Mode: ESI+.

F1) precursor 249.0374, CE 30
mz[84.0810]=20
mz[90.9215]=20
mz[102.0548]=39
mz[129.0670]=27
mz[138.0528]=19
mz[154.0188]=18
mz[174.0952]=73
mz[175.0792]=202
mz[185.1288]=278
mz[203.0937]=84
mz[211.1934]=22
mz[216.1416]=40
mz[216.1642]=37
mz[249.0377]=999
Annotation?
Composition C7H14KO7+; not identified further. Another ion of the same compound would help confirm this. Retention 7.7 min.

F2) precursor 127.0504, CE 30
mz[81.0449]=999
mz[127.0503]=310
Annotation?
Likely 4-imidazoleacetic acid, O=C(O)Cc1cnc[nH]1 (C5H6N2O2, [M+H]+). Likely class: Azoles. Retention 7.8 min.
Chance of each structure for C5H6N2O2 [M+H]+: 0.79 4-imidazoleacetic acid, O=C(O)Cc1cnc[nH]1; 0.21 not listed

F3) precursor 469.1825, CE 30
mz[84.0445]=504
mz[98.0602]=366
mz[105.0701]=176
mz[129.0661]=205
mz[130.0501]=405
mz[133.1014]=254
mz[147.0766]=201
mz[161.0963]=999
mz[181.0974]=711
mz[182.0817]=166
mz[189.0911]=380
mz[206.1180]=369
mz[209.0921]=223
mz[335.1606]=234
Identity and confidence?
C21H29N2O10+; most likely C21H28N2O10 as [M+H]+. No structure assigned. Retention 7.7 min.

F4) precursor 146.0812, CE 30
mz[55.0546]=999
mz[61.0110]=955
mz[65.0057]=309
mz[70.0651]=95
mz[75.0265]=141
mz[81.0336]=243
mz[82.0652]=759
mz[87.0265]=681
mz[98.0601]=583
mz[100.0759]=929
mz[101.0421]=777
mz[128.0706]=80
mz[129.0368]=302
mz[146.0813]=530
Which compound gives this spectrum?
Assigned ions: 100.0759 C5H10NO+, 98.0601 C5H8NO+, 82.0652 C5H8N+, 81.0336 C5H5O+, 70.0651 C4H8N+, 55.0546 C4H7+. Tentatively N-Isobutyrylglycine, CC(C)C(=O)NCC(=O)O or a related isomer (C6H11NO3, [M+H]+). The spectrum may be mixed. Retention 7.7 min.
Chance of each structure for C6H11NO3 [M+H]+: 0.21 N-Isobutyrylglycine, CC(C)C(=O)NCC(=O)O; 0.04 O=C(O)C1CCC(O)CN1; 0.75 not listed

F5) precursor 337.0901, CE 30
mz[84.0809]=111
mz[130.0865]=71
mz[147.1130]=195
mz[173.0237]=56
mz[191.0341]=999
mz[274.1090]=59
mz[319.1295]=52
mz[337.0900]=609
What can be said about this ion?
Small ions: 147.1130 C6H15N2O2+, 130.0865 C6H12NO2+, 84.0809 C5H10N+. Retention 7.8 min.

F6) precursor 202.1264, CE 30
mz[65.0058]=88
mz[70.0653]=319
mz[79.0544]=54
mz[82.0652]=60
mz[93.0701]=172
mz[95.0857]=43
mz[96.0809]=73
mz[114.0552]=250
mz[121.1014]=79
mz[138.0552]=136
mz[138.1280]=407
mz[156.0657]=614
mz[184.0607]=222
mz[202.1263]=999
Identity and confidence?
[M+H]+ of C10H19NOS; best candidate, uncertain: 9-methanesulfinylnonanenitrile, C[S+]([O-])CCCCCCCCC#N. The spectrum may be mixed. Retention 7.8 min.

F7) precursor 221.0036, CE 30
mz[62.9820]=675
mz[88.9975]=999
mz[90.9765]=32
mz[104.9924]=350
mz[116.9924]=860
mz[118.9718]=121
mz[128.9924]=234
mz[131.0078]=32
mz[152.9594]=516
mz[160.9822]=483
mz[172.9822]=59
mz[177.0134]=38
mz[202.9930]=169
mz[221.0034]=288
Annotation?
Losses from the precursor: H2O to 202.9930, C2H4O2 to 160.9822. Retention 7.6 min.

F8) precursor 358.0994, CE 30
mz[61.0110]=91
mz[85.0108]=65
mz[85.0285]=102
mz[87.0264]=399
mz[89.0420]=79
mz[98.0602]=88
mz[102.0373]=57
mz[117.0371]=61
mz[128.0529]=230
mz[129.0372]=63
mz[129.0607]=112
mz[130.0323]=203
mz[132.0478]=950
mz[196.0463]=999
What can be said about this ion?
Assigned ions: 132.0478 C5H10NOS+, 128.0529 C6H10NS+, 87.0264 C4H7S+. Tentatively CS(=O)CCCCC(=NO)SC1OC(CO)C(O)C(O)C1O or a related isomer (C12H23NO7S2, [M+H]+). Likely class: Organooxygen compounds. Retention 7.6 min.
Chance of each structure for C12H23NO7S2 [M+H]+: 0.40 CS(=O)CCCCC(=NO)SC1OC(CO)C(O)C(O)C1O; 0.60 not listed

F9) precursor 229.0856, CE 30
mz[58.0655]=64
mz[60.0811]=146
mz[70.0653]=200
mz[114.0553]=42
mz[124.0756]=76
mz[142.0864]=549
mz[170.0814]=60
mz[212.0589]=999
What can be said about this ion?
Ranked ion formulas (unconfirmed): C8H14N4O2P+ (score 0.12, explains 93%). Losses from the precursor: NH3 to 212.0589. Small ions: 124.0756 C7H10NO+, 70.0653 C4H8N+, 60.0811 C3H10N+. Retention 7.6 min.

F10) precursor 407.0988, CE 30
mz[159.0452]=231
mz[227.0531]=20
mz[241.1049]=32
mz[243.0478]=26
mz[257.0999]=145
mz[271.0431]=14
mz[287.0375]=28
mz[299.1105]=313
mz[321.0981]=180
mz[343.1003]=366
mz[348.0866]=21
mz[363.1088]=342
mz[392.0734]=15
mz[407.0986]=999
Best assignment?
Assigned ions: 363.1088 C13H24NaO8S+, 343.1003 C13H20NaO9+, 299.1105 C12H20NaO7+. C14H24NaO10S+; most likely C14H24O10S as [M+Na]+. No structure assigned. Retention 7.7 min.

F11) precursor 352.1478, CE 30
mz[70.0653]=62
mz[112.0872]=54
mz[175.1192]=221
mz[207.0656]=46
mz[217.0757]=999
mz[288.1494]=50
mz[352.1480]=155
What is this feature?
Small ions: 112.0872 C5H10N3+, 70.0653 C4H8N+. Retention 7.8 min.

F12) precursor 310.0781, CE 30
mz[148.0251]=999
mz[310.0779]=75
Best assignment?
Best ion formula, uncertain: C11H20NO5S2+. Retention 7.8 min.
Chance of each structure for C11H19NO5S2 [M+H]+: 0.12 CSC=CCC(=N)SC1OC(CO)C(O)C(O)C1O (in silico); 0.88 not listed

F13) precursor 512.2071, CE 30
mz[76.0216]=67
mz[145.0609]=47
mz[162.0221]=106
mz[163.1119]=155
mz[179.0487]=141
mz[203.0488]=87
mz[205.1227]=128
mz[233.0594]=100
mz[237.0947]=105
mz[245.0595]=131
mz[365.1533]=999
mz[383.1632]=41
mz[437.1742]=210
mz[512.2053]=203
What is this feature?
Peaks explained: 437.1742 C21H29N2O6S+, 365.1533 C18H25N2O4S+. C23H34N3O8S+; most likely C23H33N3O8S as [M+H]+. No structure assigned. Likely class: Carboxylic acids and derivatives. Retention 7.7 min.
Chance of each structure for C23H33N3O8S [M+H]+: 0.15 CCCC(SCC(NC(=O)CCC(N)C(=O)O)C(=O)NCC(=O)O)C1(C)OC(=O)C2=C1CCC=C2; 0.05 CC(C)(C)c1ccc(C(CC(=O)O)SCC(NC(=O)CCC(N)C(=O)O)C(=O)NCC(=O)O)cc1 (in silico); 0.80 not listed

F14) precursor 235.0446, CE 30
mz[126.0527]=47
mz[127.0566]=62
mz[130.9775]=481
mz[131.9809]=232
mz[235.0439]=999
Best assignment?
Reads as inorganic or metal-containing ion. Retention 7.6 min.

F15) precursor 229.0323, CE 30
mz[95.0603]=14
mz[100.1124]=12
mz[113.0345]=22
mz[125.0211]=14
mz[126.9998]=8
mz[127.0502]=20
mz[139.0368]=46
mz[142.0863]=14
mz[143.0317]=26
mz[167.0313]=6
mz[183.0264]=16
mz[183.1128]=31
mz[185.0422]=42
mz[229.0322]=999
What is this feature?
Losses from the precursor: CO2 to 185.0422, CH2O2 to 183.0264, C3H2O3 to 143.0317. Small ions: 113.0345 C4H5N2O2+. Retention 7.8 min.

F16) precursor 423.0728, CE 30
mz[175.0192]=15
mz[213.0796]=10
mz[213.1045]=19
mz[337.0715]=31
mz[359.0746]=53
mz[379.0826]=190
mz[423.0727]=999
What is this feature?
Ranked ion formulas (unconfirmed): C17H20NaO9S+ (score 0.49, explains 79%). Losses from the precursor: CO2 to 379.0826, C3H2O3 to 337.0715. Retention 7.7 min.

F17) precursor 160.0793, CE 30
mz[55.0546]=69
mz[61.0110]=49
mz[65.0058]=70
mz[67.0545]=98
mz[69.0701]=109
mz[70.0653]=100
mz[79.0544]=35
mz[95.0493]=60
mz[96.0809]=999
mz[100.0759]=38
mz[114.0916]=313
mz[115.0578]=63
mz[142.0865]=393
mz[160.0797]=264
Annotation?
Peaks explained: 114.0916 C6H12NO+, 96.0809 C6H10N+, 70.0653 C4H8N+, 69.0701 C5H9+. C7H14NOS+; most likely C7H13NOS as [M+H]+. No structure assigned. The spectrum may be mixed. Retention 7.7 min.
Chance of each structure for C7H13NOS [M+H]+: 0.40 6-methylsulfinylhexanenitrile, C[S+]([O-])CCCCCC#N; 0.09 6-(methylthio)hexanenitrile oxide, CSCCCCCC#[N+][O-]; 0.51 not listed

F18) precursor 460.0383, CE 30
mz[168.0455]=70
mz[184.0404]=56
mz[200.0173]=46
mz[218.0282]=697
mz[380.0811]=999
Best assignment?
Likely Glucoraphanin, C[S+]([O-])CCCCC(=NOS(=O)(=O)O)SC1OC(CO)C(O)C(O)C1O (C12H23NO10S3, [M+Na]+). Likely class: Organooxygen compounds. Retention 7.6 min.
Chance of each structure for C12H23NO10S3 [M+Na]+: 0.82 Glucoraphanin, C[S+]([O-])CCCCC(=NOS(=O)(=O)O)SC1OC(CO)C(O)C(O)C1O; 0.18 not listed

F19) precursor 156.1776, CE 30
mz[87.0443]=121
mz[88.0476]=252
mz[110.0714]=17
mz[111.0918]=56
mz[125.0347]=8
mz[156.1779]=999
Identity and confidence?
Unassigned. Retention 7.7 min.

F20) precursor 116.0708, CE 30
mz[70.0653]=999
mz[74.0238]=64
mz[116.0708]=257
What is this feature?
Composition C5H10NO2+; not identified further. Likely class: Carboxylic acids and derivatives. May be an in-source fragment. Retention 7.7 min.

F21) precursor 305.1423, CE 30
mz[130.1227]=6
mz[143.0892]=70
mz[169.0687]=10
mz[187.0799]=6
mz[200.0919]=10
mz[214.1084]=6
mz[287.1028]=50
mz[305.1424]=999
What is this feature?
Losses from the precursor: C6H10O5 to 143.0892. Retention 7.7 min.

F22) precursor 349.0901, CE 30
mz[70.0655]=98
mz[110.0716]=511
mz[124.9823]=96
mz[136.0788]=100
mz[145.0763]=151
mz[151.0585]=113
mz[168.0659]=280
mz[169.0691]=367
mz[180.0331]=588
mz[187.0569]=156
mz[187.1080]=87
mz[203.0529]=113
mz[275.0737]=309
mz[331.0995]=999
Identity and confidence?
Composition C12H22KO9+; not identified further. Another ion of the same compound would help confirm this. Retention 7.7 min.

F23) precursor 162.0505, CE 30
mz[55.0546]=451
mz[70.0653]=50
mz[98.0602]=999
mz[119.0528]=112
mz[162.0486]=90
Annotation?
Unassigned. The spectrum may be mixed. Retention 7.6 min.

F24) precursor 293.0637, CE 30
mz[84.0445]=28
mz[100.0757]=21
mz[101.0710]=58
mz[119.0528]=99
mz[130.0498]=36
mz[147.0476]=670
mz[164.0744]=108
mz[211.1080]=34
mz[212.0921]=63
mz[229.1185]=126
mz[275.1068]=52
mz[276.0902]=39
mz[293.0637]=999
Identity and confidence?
Composition C9H18KO8+; not identified further. Another ion of the same compound would help confirm this. Retention 7.7 min.

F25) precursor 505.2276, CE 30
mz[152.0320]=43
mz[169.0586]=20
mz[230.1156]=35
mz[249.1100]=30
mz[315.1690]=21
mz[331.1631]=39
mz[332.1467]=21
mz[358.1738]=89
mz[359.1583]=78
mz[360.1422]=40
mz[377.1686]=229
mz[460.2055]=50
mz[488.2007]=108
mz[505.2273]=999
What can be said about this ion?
Ranked ion formulas (unconfirmed): C22H34N4NaO8+ (score 0.76, explains 100%). Top candidate: [M+Na]+ of C22H34N4O8. Losses from the precursor: NH3 to 488.2007, CH3NO to 460.2055. Retention 7.8 min.

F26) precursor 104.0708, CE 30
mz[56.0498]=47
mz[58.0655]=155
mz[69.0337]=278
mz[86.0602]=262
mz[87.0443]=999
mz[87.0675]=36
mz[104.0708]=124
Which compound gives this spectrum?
Likely gamma-Aminobutyric acid, NCCCC(=O)O (C4H9NO2, [M+H]+). Retention 7.7 min.
Chance of each structure for C4H9NO2 [M+H]+: 0.75 gamma-Aminobutyric acid, NCCCC(=O)O; 0.25 not listed

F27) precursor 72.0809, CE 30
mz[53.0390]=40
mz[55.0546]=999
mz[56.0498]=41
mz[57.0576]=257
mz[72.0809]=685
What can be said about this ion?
Fragment formulas: 56.0498 C3H6N+, 55.0546 C4H7+. Composition C4H10N+; not identified further. Retention 7.6 min.

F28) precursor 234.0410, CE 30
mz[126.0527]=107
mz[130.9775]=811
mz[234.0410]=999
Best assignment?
Best ion formula, uncertain: C6H13NNaO5S+. Retention 7.6 min.
Chance of each structure for C6H13NO5S [M+Na]+: 0.15 C[N+](C)(CCS(=O)(=O)O)CC(=O)[O-] (in silico); 0.85 not listed

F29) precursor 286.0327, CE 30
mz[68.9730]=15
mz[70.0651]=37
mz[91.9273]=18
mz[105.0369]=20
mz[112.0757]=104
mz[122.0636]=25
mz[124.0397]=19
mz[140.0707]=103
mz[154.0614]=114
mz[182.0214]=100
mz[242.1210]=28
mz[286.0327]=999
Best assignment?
Small ions: 154.0614 C6H8N3O2+, 124.0397 C6H6NO2+, 70.0651 C4H8N+. Retention 7.7 min.

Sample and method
Species: Arabidopsis thaliana
Acquired on: Thermo Q Exactive HF hybrid Orbitrap
This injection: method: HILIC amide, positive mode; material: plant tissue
Study: Arabidopsis Nit1 knockout metabolomics
Accession: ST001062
